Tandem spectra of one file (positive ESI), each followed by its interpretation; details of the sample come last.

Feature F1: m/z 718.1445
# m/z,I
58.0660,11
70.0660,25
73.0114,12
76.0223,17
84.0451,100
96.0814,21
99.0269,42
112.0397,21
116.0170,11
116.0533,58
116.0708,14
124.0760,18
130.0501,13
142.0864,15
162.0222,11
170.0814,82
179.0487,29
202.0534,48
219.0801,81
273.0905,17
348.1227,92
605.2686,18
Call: Fragments with one fitting formula: 170.0814 C8H12NO3+, 142.0864 C7H12NO2+, 130.0501 C5H8NO3+, 124.0760 C7H10NO+, 116.0708 C5H10NO2+, 112.0397 C5H6NO2+. Formula: undetermined. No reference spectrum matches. Energy setting: 27.5.

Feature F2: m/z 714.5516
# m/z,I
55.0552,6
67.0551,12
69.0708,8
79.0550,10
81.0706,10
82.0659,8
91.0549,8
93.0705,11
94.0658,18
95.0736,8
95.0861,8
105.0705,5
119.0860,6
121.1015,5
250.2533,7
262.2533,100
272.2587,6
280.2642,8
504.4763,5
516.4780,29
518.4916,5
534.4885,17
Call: Precursor loses C6H12O6 to 534.4885. Tentatively the lipid HexCer 34:2;O3 (C40H75NO9, [M+H]+). Energy setting: 27.5.

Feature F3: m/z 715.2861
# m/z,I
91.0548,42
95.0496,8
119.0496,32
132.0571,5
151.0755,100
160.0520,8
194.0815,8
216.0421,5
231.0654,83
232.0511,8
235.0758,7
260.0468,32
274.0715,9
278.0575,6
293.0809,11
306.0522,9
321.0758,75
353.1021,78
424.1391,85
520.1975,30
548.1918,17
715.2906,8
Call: Fragments with one fitting formula: 151.0755 C9H11O2+, 95.0496 C6H7O+, 91.0548 C7H7+. Possible markers: 91.0548 (benzyl or tropylium). Ranked ion formulas (unconfirmed): C39H43N2O11+ (97% of fragment height). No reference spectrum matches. Energy setting: 27.5.

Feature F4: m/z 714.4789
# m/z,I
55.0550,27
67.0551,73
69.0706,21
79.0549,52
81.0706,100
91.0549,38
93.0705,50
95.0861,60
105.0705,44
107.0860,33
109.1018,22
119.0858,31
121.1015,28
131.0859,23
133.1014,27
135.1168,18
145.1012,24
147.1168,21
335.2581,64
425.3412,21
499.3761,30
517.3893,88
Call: Fragments with one fitting formula: 145.1012 C11H13+, 133.1014 C10H13+, 131.0859 C10H11+, 121.1015 C9H13+, 119.0858 C9H11+, 107.0860 C8H11+, 105.0705 C8H9+, 95.0861 C7H11+. Formula: undetermined. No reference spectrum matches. Energy setting: 27.5.

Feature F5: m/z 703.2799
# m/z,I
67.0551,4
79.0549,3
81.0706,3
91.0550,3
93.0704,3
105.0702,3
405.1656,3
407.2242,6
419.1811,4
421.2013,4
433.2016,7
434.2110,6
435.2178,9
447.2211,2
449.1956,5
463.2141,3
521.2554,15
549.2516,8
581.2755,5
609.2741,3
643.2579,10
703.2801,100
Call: Fragments with one fitting formula: 105.0702 C8H9+, 93.0704 C7H9+. Formula: undetermined. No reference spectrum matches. Energy setting: 27.5.

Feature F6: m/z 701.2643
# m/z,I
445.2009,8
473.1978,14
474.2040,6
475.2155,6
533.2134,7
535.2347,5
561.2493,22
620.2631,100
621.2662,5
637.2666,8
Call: Ranked ion formulas (unconfirmed): C34H39F2N4O10+ (100% of fragment height). Top candidate: [M+H]+ of C34H38F2N4O10. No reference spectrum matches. Energy setting: 27.5.

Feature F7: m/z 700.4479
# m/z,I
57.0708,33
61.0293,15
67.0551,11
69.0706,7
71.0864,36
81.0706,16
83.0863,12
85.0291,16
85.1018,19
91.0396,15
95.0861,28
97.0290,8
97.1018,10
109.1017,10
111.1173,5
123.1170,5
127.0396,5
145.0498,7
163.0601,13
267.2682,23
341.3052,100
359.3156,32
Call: Fragments: 341.3052 C21H41O3+, 71.0864 C5H11+. Ion formula probably C33H66NO14+. Energy setting: 27.5.

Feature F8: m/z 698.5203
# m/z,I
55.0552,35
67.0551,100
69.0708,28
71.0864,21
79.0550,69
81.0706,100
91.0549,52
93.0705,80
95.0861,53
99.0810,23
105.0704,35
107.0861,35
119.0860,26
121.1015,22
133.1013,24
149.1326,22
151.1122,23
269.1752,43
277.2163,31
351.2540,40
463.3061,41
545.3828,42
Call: Fragments with one fitting formula: 151.1122 C10H15O+, 133.1013 C10H13+, 121.1015 C9H13+, 119.0860 C9H11+, 107.0861 C8H11+, 105.0704 C8H9+, 99.0810 C6H11O+, 95.0861 C7H11+. Formula: undetermined. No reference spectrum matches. Energy setting: 27.5.

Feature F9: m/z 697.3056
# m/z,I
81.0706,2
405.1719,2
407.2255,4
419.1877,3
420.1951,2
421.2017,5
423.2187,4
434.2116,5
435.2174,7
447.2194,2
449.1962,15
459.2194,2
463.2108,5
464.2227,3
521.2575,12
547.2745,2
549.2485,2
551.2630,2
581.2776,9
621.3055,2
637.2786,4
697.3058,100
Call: Formula: undetermined. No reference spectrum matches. Energy setting: 27.5.

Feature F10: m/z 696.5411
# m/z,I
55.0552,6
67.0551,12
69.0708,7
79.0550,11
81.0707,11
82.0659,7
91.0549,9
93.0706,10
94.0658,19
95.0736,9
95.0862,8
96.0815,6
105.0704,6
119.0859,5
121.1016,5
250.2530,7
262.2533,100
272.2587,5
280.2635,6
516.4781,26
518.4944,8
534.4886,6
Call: Precursor loses C6H12O6 to 516.4781. Tentatively the lipid HexCer 34:3;O2 (C40H73NO8, [M+H]+). Energy setting: 27.5.

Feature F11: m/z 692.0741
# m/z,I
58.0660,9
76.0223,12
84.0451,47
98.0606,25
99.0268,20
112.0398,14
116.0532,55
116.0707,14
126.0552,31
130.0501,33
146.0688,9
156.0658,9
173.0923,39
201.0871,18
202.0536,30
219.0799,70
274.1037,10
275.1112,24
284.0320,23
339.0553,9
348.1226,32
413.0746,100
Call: Fragments with one fitting formula: 173.0923 C7H13N2O3+, 156.0658 C7H10NO3+, 130.0501 C5H8NO3+, 126.0552 C6H8NO2+, 116.0707 C5H10NO2+, 112.0398 C5H6NO2+, 98.0606 C5H8NO+. Formula: undetermined. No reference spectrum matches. Energy setting: 27.5.

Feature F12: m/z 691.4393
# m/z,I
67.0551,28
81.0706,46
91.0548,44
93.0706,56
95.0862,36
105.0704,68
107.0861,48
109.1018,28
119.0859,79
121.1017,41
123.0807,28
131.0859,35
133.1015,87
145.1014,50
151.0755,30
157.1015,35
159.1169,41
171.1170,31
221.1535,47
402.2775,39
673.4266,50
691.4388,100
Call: Ranked ion formulas (unconfirmed): C37H64NaO10+ (76% of fragment height); C34H63N2O12+ (76% of fragment height). Top candidate: [M+Na]+ of C37H64O10. Assuming C37H64NaO10+: fragments: 133.1015 C10H13+, 119.0859 C9H11+. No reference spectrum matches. Energy setting: 27.5.

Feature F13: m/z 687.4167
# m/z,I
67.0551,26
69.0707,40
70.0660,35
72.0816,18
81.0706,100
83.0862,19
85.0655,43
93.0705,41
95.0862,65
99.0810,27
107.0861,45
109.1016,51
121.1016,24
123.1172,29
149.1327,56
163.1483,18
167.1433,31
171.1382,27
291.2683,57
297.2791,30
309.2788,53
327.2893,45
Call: Fragments with one fitting formula: 171.1382 C10H19O2+, 167.1433 C11H19O+, 149.1327 C11H17+, 123.1172 C9H15+, 109.1016 C8H13+, 107.0861 C8H11+, 99.0810 C6H11O+, 95.0862 C7H11+. Formula: undetermined. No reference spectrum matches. Energy setting: 27.5.

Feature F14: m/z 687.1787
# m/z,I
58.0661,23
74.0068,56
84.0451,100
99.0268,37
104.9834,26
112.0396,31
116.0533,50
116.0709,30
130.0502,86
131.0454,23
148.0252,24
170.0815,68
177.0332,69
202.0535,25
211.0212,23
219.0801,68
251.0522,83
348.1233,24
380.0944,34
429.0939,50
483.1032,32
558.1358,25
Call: Precursor loses C5H7NO3 to 558.1358. Fragments with one fitting formula: 170.0815 C8H12NO3+, 130.0502 C5H8NO3+, 116.0709 C5H10NO2+, 112.0396 C5H6NO2+. Formula: undetermined. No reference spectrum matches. Energy setting: 27.5.

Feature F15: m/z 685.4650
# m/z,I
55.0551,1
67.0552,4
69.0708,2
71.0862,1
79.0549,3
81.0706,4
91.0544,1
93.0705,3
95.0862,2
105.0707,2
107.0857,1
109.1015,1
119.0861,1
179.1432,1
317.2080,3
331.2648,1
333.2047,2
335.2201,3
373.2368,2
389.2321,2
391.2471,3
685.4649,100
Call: Likely formula C39H66O8 ([M+Na]+, ion C39H66NaO8+). Energy setting: 27.5.

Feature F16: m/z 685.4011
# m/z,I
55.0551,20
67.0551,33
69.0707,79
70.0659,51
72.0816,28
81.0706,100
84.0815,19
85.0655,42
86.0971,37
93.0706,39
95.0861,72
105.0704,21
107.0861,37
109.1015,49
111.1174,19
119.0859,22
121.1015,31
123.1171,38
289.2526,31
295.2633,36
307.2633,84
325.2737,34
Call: Fragments with one fitting formula: 123.1171 C9H15+, 121.1015 C9H13+, 119.0859 C9H11+, 111.1174 C8H15+, 109.1015 C8H13+, 107.0861 C8H11+, 105.0704 C8H9+, 95.0861 C7H11+. Formula: undetermined. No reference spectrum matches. Energy setting: 27.5.

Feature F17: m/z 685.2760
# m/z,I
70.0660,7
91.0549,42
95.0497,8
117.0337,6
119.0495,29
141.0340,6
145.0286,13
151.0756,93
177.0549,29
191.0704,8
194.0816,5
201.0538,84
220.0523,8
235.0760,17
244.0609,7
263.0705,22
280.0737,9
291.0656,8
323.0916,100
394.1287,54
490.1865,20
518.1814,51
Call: Fragments with one fitting formula: 151.0756 C9H11O2+, 95.0497 C6H7O+. Formula: undetermined. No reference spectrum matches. Energy setting: 27.5.

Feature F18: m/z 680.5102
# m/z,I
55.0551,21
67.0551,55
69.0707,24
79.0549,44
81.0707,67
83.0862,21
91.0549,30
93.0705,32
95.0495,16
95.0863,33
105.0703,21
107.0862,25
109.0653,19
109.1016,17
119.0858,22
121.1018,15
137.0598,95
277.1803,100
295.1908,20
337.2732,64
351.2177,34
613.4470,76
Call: Ion formula probably C39H70NO8+. Energy setting: 27.5.

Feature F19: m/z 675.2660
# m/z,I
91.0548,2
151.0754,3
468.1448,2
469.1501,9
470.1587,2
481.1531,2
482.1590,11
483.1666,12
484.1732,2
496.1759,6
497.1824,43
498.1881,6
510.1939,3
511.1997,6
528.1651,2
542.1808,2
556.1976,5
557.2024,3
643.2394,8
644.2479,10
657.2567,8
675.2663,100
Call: Precursor loses H2O to 657.2567, CH4O to 643.2394. Ranked ion formulas (unconfirmed): C33H41F2N4O7S+ (100% of fragment height); C35H39N4O10+ (100% of fragment height). Top candidate: [M+H]+ of C33H40F2N4O7S. Assuming C33H41F2N4O7S+: main product ions: 657.2567 C33H39F2N4O6S+, 643.2394 C32H37F2N4O6S+, 556.1976 C30H32F2NO5S+, 151.0754 C9H11O2+. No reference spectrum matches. Energy setting: 27.5.

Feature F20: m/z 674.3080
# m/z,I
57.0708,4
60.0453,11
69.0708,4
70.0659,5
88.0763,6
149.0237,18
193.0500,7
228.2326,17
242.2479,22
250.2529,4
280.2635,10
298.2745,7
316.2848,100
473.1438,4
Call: Ranked ion formulas (unconfirmed): C38H48N3O4S2+ (77% of fragment height). Top candidate: [M+H]+ of C38H47N3O4S2. Assuming C38H48N3O4S2+: main product ions: 316.2848 C18H38NO3+, 242.2479 C15H32NO+, 149.0237 C8H5O3+. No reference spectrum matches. Energy setting: 27.5.

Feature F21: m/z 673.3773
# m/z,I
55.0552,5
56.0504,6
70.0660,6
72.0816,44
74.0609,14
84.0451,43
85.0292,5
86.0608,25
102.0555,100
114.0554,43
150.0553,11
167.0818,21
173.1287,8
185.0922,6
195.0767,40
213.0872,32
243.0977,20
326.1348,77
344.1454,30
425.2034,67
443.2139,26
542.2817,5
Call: Fragments with one fitting formula: 173.1287 C8H17N2O2+, 167.0818 C8H11N2O2+, 114.0554 C5H8NO2+, 102.0555 C4H8NO2+. Ranked ion formulas (unconfirmed): C30H53N6O11+ (72% of fragment height). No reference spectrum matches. Energy setting: 27.5.

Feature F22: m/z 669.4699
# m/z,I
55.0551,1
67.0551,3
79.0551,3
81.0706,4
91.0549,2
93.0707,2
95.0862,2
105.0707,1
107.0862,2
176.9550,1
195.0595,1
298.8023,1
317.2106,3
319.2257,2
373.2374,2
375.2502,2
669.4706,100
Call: Ion formula probably C39H66NaO7+. This spectrum alone may not be enough to confirm it. Energy setting: 27.5.

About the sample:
Study organism: Allium macrostemon
Mass spectrometer: Q Exactive
Dataset: Reference metabolome of Allium macrostemon, several tissues, redundant spectra removed
